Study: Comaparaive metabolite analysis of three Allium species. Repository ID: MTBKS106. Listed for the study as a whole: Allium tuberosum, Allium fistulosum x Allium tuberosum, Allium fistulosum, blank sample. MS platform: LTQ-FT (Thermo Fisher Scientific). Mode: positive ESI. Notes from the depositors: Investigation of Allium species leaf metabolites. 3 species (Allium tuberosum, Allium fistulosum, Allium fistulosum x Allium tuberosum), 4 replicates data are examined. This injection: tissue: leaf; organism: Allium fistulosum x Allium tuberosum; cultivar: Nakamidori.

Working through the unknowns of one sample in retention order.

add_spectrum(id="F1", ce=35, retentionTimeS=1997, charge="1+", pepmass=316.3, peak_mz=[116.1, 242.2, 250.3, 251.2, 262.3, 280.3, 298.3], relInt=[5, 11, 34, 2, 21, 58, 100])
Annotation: Best ion formula, uncertain: C18H38NO3+. A better scan would help confirm this.

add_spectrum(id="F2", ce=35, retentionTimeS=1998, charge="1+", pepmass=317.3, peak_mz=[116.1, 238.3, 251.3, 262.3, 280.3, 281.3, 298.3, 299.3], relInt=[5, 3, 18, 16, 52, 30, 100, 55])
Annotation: Best ion formula, uncertain: C18H38NO3+. The selected precursor is its M+1 isotope peak.

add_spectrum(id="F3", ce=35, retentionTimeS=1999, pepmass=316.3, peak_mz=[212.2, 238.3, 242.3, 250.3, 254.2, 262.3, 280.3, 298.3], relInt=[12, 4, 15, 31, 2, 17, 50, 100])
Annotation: The ion is C18H38NO3+. A better scan would help confirm this.

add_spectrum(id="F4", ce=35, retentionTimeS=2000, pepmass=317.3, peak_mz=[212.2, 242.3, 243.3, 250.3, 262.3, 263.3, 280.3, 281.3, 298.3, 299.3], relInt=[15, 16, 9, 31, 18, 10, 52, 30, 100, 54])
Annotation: Best ion formula, uncertain: C18H38NO3+. The selected precursor is its M+1 isotope peak.

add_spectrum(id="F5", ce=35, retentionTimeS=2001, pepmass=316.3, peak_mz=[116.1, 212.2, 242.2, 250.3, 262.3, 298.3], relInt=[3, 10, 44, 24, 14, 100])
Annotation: Best ion formula, uncertain: C18H38NO3+. A better scan would help confirm this. The spectrum may be mixed.

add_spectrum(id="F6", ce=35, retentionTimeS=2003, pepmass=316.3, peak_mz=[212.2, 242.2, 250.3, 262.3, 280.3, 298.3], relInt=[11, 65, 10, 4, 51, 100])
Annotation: Best ion formula, uncertain: C18H38NO3+. A better scan would help confirm this. The spectrum may be mixed.

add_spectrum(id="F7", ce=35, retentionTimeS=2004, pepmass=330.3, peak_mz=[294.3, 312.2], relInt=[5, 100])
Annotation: Best ion formula, uncertain: C18H36NO4+. A better scan would help confirm this.

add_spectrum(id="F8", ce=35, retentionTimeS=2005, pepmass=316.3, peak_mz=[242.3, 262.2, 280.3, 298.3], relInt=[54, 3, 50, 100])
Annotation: Best ion formula, uncertain: C18H38NO3+. A better scan would help confirm this. The spectrum may be mixed.

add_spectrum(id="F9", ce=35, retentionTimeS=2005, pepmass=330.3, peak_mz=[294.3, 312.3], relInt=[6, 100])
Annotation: The ion is C18H36NO4+. A better scan would help confirm this.

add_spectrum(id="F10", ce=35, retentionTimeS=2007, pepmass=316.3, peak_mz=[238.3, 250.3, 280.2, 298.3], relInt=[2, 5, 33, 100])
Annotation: The ion is C18H38NO3+. A better scan would help confirm this. The spectrum may be mixed.

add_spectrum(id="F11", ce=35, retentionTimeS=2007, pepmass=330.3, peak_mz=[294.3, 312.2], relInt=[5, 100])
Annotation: Best ion formula, uncertain: C18H36NO4+. A better scan would help confirm this.

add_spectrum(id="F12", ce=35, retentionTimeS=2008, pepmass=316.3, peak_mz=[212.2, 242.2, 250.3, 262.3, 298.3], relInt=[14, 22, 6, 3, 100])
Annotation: The ion is C18H38NO3+. A better scan would help confirm this. The spectrum may be mixed.

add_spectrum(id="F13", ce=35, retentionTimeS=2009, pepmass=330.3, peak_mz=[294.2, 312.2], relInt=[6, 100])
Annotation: Best ion formula, uncertain: C18H36NO4+. A better scan would help confirm this.

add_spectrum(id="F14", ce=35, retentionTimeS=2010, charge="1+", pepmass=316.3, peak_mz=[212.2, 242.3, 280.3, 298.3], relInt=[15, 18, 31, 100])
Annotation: The ion is C18H38NO3+. A better scan would help confirm this. The spectrum may be mixed.

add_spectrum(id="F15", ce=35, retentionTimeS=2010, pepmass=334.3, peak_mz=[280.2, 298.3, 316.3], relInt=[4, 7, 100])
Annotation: Best ion formula, uncertain: C18H40NO4+. A better scan would help confirm this.

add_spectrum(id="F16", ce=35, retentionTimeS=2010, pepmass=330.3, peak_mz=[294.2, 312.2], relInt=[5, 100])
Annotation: Best ion formula, uncertain: C18H36NO4+. A better scan would help confirm this.

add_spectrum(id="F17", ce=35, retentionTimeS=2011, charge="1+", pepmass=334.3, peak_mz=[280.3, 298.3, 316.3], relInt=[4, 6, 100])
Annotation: Best ion formula, uncertain: C18H40NO4+. A better scan would help confirm this.

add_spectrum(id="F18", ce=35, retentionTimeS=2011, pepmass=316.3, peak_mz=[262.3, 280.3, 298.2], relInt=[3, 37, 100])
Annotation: The ion is C18H38NO3+. A better scan would help confirm this.

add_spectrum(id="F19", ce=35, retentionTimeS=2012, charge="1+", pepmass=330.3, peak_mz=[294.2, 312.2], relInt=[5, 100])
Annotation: Best ion formula, uncertain: C18H36NO4+. A better scan would help confirm this.

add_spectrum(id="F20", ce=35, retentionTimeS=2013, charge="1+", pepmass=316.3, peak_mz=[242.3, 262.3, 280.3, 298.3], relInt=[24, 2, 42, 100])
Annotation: The ion is C18H38NO3+. A better scan would help confirm this.

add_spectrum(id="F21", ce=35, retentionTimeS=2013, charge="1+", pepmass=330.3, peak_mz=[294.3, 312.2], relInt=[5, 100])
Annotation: Best ion formula, uncertain: C18H36NO4+.

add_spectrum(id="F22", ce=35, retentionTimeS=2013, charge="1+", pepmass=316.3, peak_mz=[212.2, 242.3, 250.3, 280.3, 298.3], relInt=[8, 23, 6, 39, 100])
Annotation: Best ion formula, uncertain: C18H38NO3+. A better scan would help confirm this.

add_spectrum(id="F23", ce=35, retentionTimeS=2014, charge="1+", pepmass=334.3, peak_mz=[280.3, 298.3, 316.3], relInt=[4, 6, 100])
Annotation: Best ion formula, uncertain: C18H40NO4+. A better scan would help confirm this.

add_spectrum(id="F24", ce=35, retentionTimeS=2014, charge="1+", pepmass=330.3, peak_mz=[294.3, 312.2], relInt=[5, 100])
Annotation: Best ion formula, uncertain: C18H36NO4+. A better scan would help confirm this.

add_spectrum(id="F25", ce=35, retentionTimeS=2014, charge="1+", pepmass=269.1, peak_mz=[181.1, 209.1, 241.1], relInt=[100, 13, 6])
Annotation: Best ion formula, uncertain: C13H17O6+.

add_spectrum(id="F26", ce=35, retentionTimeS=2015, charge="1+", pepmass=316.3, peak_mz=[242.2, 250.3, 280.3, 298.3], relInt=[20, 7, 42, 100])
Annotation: Best ion formula, uncertain: C18H38NO3+. A better scan would help confirm this.

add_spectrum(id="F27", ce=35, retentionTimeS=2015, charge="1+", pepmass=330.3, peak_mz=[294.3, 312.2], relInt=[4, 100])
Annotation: The ion is C18H36NO4+. A better scan would help confirm this.

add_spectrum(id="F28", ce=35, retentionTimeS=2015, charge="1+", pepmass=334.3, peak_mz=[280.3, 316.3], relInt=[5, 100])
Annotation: Best ion formula, uncertain: C18H40NO4+. A better scan would help confirm this.

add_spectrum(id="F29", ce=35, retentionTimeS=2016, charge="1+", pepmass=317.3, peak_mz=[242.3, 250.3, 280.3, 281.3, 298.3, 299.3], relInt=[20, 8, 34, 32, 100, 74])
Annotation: Best ion formula, uncertain: C18H38NO3+. The selected precursor is its M+1 isotope peak.

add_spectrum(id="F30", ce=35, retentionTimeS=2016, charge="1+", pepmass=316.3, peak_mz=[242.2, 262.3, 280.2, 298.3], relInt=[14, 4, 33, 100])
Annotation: Best ion formula, uncertain: C18H38NO3+. A better scan would help confirm this.
